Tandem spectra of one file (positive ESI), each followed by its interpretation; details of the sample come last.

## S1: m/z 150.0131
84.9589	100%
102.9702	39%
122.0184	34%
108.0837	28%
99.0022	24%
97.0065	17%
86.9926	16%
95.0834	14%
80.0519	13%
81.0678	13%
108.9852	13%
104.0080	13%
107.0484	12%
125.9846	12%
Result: Likely inorganic or metal-containing ion. This scan alone may not settle the call. tR 1.6 min.

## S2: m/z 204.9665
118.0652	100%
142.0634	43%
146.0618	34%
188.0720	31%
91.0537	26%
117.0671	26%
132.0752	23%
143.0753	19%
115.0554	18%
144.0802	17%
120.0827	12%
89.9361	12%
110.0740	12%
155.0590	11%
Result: Formula: undetermined. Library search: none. tR 2.2 min.

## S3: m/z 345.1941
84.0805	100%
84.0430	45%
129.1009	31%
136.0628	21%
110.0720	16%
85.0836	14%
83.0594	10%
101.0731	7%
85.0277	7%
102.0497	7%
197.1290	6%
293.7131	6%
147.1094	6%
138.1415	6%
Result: Fragments with one fitting formula: 84.0805 C5H10N+. Commonly read as 84.0805 (lysine or pipecolate immonium), though other structures fit. Formula: undetermined. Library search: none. tR 2.2 min.

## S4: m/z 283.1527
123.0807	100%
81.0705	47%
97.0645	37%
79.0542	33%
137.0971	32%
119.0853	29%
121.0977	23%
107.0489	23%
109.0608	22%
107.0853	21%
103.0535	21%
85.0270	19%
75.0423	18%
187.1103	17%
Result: Precursor loses C6H10O5 to 121.0977. Fragments with one fitting formula: 119.0853 C9H11+, 107.0853 C8H11+, 81.0705 C6H9+, 79.0542 C6H7+, 75.0423 C3H7O2+. Formula: undetermined. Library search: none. tR 2.4 min.

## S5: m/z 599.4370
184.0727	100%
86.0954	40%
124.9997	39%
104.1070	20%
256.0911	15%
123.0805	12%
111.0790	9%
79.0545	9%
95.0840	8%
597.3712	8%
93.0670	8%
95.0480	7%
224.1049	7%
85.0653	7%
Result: Fragments with one fitting formula: 104.1070 C5H14NO+, 86.0954 C5H12N+, 79.0545 C6H7+. Commonly read as 104.1070 (choline), though other structures fit. Formula: undetermined. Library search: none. tR 2.8 min.

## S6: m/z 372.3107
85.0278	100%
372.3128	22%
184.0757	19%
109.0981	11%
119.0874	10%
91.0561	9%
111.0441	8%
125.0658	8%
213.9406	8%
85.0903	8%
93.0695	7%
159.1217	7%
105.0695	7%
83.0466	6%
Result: Best ion formula, uncertain: C21H42NO4+. Class: Fatty Acyls. tR 3.0 min.
Annotated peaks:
  85.0278 C4H5O2+
  93.0695 C7H9+
  105.0695 C8H9+
  111.0441 C6H7O2+

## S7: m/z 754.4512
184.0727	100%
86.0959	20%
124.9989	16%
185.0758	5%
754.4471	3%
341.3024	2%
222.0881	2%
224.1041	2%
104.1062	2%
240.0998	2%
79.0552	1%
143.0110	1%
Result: Fragments with one fitting formula: 86.0959 C5H12N+. Tentative formulas, best first: C41H65NNaO10+, score 0.24. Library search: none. tR 3.2 min.

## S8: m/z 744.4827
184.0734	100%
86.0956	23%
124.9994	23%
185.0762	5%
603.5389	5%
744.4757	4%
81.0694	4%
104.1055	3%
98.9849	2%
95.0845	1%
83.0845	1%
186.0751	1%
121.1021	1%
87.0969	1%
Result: Likely the lipid PS 33:3 (C39H70NO10P, [M+H]+). tR 3.7 min.
Annotated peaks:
  86.0956 C5H12N+
  744.4757 precursor

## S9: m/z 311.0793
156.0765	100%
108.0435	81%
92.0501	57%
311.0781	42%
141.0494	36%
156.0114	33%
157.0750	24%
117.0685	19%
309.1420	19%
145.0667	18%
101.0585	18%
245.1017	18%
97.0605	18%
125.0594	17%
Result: [M+H]+ of C12H14N4O4S, probably Sulfadimethoxine, COc1cc(NS(=O)(=O)c2ccc(N)cc2)nc(OC)n1. Class: Benzene and substituted derivatives. tR 3.8 min.
Annotated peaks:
  92.0501 C6H6N+
  101.0585 C5H9O2+
  108.0435 C6H6NO+
  117.0685 C9H9+
  125.0594 C7H9O2+
  156.0114 C6H6NO2S+
  156.0765 C6H10N3O2+
  157.0750 C10H9N2+
  245.1017 C12H13N4O2+ (loss of H2O2S)
  311.0781 precursor
Ranked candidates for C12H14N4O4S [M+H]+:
  Sulfadimethoxine, COc1cc(NS(=O)(=O)c2ccc(N)cc2)nc(OC)n1: 76%
  Sulfadoxine, COc1ncnc(NS(=O)(=O)c2ccc(N)cc2)c1OC: 10%
  sulphamoprine, COc1cc(OC)nc(NS(=O)(=O)c2ccc(N)cc2)n1: 9%
  none of these: 5%

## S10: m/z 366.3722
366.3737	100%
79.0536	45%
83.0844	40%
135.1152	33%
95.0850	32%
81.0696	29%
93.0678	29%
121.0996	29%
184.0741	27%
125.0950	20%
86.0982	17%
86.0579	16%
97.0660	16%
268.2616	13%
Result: Tentative formulas, best first: C24H48NO+, score 0.86. If right, neutral C24H47NO, [M+H]+. Under C24H48NO+: fragments: 268.2616 C17H34NO+, 135.1152 C10H15+, 125.0950 C8H13O+, 121.0996 C9H13+, 95.0850 C7H11+, 93.0678 C7H9+, 86.0579 C4H8NO+, 83.0844 C6H11+, 81.0696 C6H9+, 79.0536 C6H7+. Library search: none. tR 5.3 min.

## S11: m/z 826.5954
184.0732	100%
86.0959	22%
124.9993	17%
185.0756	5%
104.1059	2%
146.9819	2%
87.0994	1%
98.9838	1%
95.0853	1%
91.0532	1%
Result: Likely formula C46H84NO9P ([M+H]+, ion C46H85NO9P+). Class: Glycerophospholipids. tR 5.4 min.
Annotated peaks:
  86.0959 C5H12N+

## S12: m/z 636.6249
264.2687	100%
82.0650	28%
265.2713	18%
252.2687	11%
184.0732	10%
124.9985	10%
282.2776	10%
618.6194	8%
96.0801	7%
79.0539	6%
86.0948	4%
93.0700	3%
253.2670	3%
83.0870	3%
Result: A weak lead: Cer 41:1;O2, C41H81NO3, [M+H]+. tR 7.5 min.
Annotated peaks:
  79.0539 C6H7+
  82.0650 C5H8N+
  96.0801 C6H10N+
  252.2687 C17H34N+
  264.2687 C18H34N+
  282.2776 C18H36NO+
  618.6194 C41H80NO2+ (loss of H2O)

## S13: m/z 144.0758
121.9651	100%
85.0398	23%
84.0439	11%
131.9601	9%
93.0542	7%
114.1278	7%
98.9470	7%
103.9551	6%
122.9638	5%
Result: Fragments with one fitting formula: 85.0398 C3H5N2O+. Formula: undetermined. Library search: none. tR 8.1 min.

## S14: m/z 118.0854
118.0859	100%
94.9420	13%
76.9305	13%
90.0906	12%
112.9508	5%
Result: Best ion formula, uncertain: C5H12NO2+. tR 8.6 min.

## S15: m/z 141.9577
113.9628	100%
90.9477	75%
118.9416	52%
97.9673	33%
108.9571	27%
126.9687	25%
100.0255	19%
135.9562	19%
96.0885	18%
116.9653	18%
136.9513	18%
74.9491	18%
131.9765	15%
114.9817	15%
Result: Likely inorganic or metal-containing ion. This scan alone may not settle the call. tR 9.5 min.

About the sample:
Organism or sample type: Mus musculus
Mass spectrometer: maXis
Preparation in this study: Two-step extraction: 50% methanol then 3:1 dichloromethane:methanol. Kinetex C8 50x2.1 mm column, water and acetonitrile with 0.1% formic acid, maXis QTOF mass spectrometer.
Material: heart tissue
Health: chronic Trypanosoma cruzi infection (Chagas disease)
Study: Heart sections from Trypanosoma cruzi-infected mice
